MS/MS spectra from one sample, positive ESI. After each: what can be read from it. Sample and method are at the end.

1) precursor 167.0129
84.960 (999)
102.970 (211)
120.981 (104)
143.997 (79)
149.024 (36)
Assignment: Likely inorganic or metal-containing ion. Retention time: 3.2 min.

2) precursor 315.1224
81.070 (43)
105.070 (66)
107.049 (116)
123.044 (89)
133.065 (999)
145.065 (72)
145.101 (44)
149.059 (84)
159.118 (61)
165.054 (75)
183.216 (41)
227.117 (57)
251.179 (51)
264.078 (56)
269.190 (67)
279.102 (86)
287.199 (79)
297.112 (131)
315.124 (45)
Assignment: Tentatively 6-Hydroxyenterolactone, O=C1OCC(Cc2cccc(O)c2)C1Cc1cc(O)ccc1O or a related isomer (C18H18O5, [M+H]+). Class: Furanoid lignans. Retention time: 3.7 min.
Chance of each structure for C18H18O5 [M+H]+: 5-Hydroxyenterolactone, O=C1OCC(Cc2cccc(O)c2)C1Cc1cc(O)cc(O)c1: 0.26; 4'-Hydroxyenterolactone, O=C1OCC(Cc2ccc(O)c(O)c2)C1Cc1cccc(O)c1: 0.10; 4-Hydroxyenterolactone, O=C1OCC(Cc2cccc(O)c2)C1Cc1ccc(O)c(O)c1: 0.08; 6'-Hydroxyenterolactone, O=C1OCC(Cc2cc(O)ccc2O)C1Cc1cccc(O)c1: 0.04; 6-Hydroxyenterolactone, O=C1OCC(Cc2cccc(O)c2)C1Cc1cc(O)ccc1O: 0.04; none of these: 0.48
Assigned peaks: 81.070 C6H9+; 105.070 C8H9+; 107.049 C7H7O+; 123.044 C7H7O2+; 133.065 C9H9O+; 145.065 C10H9O+; 145.101 C11H13+; 149.059 C9H9O2+; 165.054 C9H9O3+; 279.102 C18H15O3+ (2 H2O lost); 297.112 C18H17O4+ (H2O lost); 315.124 C18H19O5+ precursor

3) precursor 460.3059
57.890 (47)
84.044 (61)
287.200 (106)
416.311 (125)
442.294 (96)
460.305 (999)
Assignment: Ion formula probably C27H42NO5+. Class: Steroids and steroid derivatives. Retention time: 3.5 min.
Chance of each structure for C27H41NO5 [M+H]+: CC1C2C(CC3C4CC=C5CC(O)CCC5(C)C4CC(O)C32C)OC12CCC(C(=O)O)CN2: 0.12; none of these: 0.88
Assigned peaks: 84.044 C4H6NO+; 287.200 C19H27O2+; 442.294 C27H40NO4+ (H2O lost); 460.305 C27H42NO5+ precursor

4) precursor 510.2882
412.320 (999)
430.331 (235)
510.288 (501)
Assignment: Ion formula probably C27H44NO6S+. Class: Steroids and steroid derivatives. Retention time: 3.6 min.
Assigned peaks: 412.320 C27H42NO2+ (H2O4S lost); 430.331 C27H44NO3+ (SO3 lost); 510.288 C27H44NO6S+ precursor

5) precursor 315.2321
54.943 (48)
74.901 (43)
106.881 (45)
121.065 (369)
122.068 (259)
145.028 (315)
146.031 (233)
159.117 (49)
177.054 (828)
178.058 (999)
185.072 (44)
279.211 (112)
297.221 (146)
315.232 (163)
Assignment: Ion formula C21H31O2+; adduct and structure open. A better scan would help confirm this. Much of the strong signal is not assigned to this ion. Retention time: 3.5 min.

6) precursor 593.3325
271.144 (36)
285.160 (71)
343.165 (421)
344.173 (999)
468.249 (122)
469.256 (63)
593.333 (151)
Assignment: Ion C33H45N4O6+, likely [M+H]+ of C33H44N4O6; structure open. Class: Tetrapyrroles and derivatives. Retention time: 3.9 min.
Chance of each structure for C33H44N4O6 [M+H]+: CCC1=C(C)C(Cc2[nH]c(C=C3N=C(CC4NC(=O)C(C)C4CC)C(C)=C3CCC(=O)O)c(CCC(=O)O)c2C)NC1=O (in silico): 0.16; none of these: 0.84
Assigned peaks: 285.160 C17H21N2O2+; 343.165 C19H23N2O4+; 344.173 C19H24N2O4+•; 468.249 C26H34N3O5+; 593.333 C33H45N4O6+ precursor

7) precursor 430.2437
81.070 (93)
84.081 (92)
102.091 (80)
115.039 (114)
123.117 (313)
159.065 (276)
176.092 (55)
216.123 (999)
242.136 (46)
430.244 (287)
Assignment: [M+H]+ of C21H35NO8, probably COC(=O)CCC(=O)OCCN1C(C)(C)CC(OC(=O)CCC(=O)OC)CC1(C)C. Class: Carboxylic acids and derivatives. Retention time: 3.2 min.
Chance of each structure for C21H35NO8 [M+H]+: COC(=O)CCC(=O)OCCN1C(C)(C)CC(OC(=O)CCC(=O)OC)CC1(C)C: 0.77; none of these: 0.23
Assigned peaks: 81.070 C6H9+; 84.081 C5H10N+ tetrahydropyridinium (piperidine type); 102.091 C5H12NO+; 115.039 C5H7O3+ from *C(=O)CCC(=O)OC; 123.117 C9H15+; 159.065 C7H11O4+ from *CCOC(=O)CCC(=O)OC; 176.092 C7H14NO4+; 216.123 C10H18NO4+; 430.244 C21H36NO8+ precursor

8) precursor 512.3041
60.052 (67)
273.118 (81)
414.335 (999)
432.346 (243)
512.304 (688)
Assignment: Ion formula probably C27H46NO6S+. Class: Steroids and steroid derivatives. Retention time: 3.6 min.
Assigned peaks: 414.335 C27H44NO2+ (H2O4S lost); 432.346 C27H46NO3+ (SO3 lost); 512.304 C27H46NO6S+ precursor

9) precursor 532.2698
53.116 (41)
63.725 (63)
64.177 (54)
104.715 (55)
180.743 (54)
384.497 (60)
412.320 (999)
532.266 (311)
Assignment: Ion formula probably C27H43NNaO6S+. This ion alone may not settle the call. Retention time: 3.6 min.

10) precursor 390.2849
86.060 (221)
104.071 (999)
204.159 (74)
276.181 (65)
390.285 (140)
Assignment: Ion formula probably C20H40NO6+. This ion alone may not settle the call. Retention time: 3.8 min.
Assigned peaks: 86.060 C4H8NO+; 104.071 C4H10NO2+; 204.159 C10H22NO3+; 276.181 C13H26NO5+; 390.285 C20H40NO6+ precursor

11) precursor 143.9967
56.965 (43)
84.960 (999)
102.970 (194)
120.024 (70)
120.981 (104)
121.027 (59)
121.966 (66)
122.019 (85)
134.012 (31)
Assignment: Likely inorganic or metal-containing ion. Retention time: 3.1 min.

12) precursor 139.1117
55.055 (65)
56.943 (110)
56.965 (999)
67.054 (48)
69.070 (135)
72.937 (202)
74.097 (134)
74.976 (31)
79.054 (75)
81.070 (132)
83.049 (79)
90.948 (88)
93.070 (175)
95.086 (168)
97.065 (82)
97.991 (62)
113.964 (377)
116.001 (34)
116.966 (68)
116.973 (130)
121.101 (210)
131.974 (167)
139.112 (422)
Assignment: Ion formula C9H15O+; adduct and structure open. Much of the strong signal is not assigned to this ion. Retention time: 3.4 min.

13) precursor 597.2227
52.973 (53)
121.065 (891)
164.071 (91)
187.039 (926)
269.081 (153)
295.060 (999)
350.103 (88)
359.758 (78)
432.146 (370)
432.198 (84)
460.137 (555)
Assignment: [M+H]+ of C34H32N2O8; best candidate, uncertain: Cannabisin B, O=C(NCCc1ccc(O)cc1)C1=Cc2cc(O)c(O)cc2C(c2ccc(O)c(O)c2)C1C(=O)NCCc1ccc(O)cc1. Retention time: 3.6 min.
Chance of each structure for C34H32N2O8 [M+H]+: Cannabisin B, O=C(NCCc1ccc(O)cc1)C1=Cc2cc(O)c(O)cc2C(c2ccc(O)c(O)c2)C1C(=O)NCCc1ccc(O)cc1: 0.53; O=C(C=C1c2ccc(O)c(O)c2C(c2ccc(O)c(O)c2)C1C(=O)NCCc1ccc(O)cc1)NCCc1ccc(O)cc1: 0.05; O=C(C=C1c2cc(O)c(O)cc2C(c2ccc(O)c(O)c2)C1C(=O)NCCc1ccc(O)cc1)NCCc1ccc(O)cc1: 0.04; O=C(NCCc1ccc(O)cc1)C1C(=Cc2ccc(O)c(O)c2)C(=O)N(CCc2ccc(O)cc2)C1c1ccc(O)c(O)c1: 0.03; none of these: 0.35
Assigned peaks: 121.065 C8H9O+; 164.071 C9H10NO2+; 187.039 C11H7O3+; 269.081 C16H13O4+; 295.060 C17H11O5+; 350.103 C20H16NO5+; 432.146 C28H20N2O3+•

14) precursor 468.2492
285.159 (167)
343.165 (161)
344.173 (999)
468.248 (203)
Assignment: Candidate ion formulas, none certain: C26H34N3O5+ (82% of fragment height). If right, neutral C26H33N3O5, [M+H]+. Assuming C26H34N3O5+: main product ions: 343.165 C19H23N2O4+, 285.159 C17H21N2O2+. Retention time: 3.6 min.

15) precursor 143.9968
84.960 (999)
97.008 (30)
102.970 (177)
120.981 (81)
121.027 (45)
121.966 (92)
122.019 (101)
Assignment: Likely inorganic or metal-containing ion. Retention time: 3.5 min.

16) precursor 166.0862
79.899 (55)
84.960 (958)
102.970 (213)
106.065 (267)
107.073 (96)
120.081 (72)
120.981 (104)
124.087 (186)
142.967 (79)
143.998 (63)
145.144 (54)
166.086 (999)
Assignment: Ion formula C9H12NO2+; adduct and structure open. Retention time: 3.5 min.

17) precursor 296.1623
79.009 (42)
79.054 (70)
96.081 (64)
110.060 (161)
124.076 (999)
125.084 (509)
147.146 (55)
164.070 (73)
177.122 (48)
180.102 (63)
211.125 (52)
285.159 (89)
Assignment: Candidate ion formulas, none certain: C12H27NO5P+ (78% of fragment height). If right, neutral C12H26NO5P, [M+H]+. Assuming C12H27NO5P+: fragments: 180.102 C10H14NO2+, 164.070 C9H10NO2+, 124.076 C7H10NO+, 110.060 C6H8NO+, 96.081 C6H10N+, 79.054 C6H7+. Retention time: 3.9 min.

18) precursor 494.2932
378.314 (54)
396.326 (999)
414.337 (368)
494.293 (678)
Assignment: Ion C27H44NO5S+, likely [M+H]+ of C27H43NO5S; structure open. Class: Steroids and steroid derivatives. Retention time: 3.5 min.
Chance of each structure for C27H43NO5S [M+H]+: CC1CCC2(NC1)OC1CC3C4CC=C5CC(OS(=O)(=O)O)CCC5(C)C4CCC3(C)C1C2C (in silico): 0.14; none of these: 0.86
Assigned peaks: 396.326 C27H42NO+ (H2O4S lost); 414.337 C27H44NO2+ (SO3 lost); 494.293 C27H44NO5S+ precursor

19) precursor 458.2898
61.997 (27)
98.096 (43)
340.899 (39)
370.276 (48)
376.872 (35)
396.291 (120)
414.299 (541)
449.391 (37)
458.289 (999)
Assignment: Ion formula C27H40NO5+; adduct and structure open. A better scan would help confirm this. Retention time: 3.5 min.
Chance of each structure for C27H41NO6 [M+H-H2O]+: Hydrocortamate, CCN(CC)CC(=O)OCC(=O)C1(O)CCC2C3CCC4=CC(=O)CCC4(C)C3C(O)CC21C: 0.25; none of these: 0.75
Assigned peaks: 98.096 C6H12N+; 396.291 C26H38NO2+ (CH2O3 lost); 414.299 C26H40NO3+ (CO2 lost); 458.289 C27H40NO5+ precursor

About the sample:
Source given for the study: environmental samples
MS platform: Q Exactive
This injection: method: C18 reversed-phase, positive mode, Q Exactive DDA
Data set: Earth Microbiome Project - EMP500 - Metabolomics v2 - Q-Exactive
